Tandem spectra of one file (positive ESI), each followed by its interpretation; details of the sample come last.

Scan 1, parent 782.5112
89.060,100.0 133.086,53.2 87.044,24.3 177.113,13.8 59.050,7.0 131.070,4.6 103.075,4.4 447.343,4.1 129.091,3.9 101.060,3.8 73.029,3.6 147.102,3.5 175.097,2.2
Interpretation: Fragments: 177.113 C8H17O4+, 133.086 C6H13O3+, 131.070 C6H11O3+, 89.060 C4H9O2+, 87.044 C4H7O2+, 59.050 C3H7O+. Best ion formula, uncertain: C35H76NO17+. (p = 0.63). RT 224 s.

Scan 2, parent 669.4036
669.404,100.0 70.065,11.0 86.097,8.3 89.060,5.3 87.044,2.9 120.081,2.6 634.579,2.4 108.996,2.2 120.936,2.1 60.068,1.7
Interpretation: Fragments with one fitting formula: 89.060 C4H9O2+, 86.097 C5H12N+, 70.065 C4H8N+. RT 225 s.

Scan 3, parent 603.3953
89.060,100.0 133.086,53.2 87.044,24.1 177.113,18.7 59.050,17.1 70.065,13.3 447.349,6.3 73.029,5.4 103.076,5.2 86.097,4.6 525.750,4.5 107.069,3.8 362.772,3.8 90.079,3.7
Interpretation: Fragments with one fitting formula: 133.086 C6H13O3+, 89.060 C4H9O2+, 87.044 C4H7O2+. Candidate ion formulas, none certain: C29H55N4O9+ (score 0.11, explains 92%). RT 223 s.

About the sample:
Sample origin: Homo sapiens
Mass spectrometer: Q Exactive
Study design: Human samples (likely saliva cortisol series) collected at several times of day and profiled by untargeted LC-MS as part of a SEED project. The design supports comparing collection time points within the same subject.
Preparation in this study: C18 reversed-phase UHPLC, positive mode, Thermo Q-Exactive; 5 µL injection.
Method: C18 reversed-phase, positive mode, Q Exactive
Time: 10:00
Project: SEED - - part 1 Jan 2018
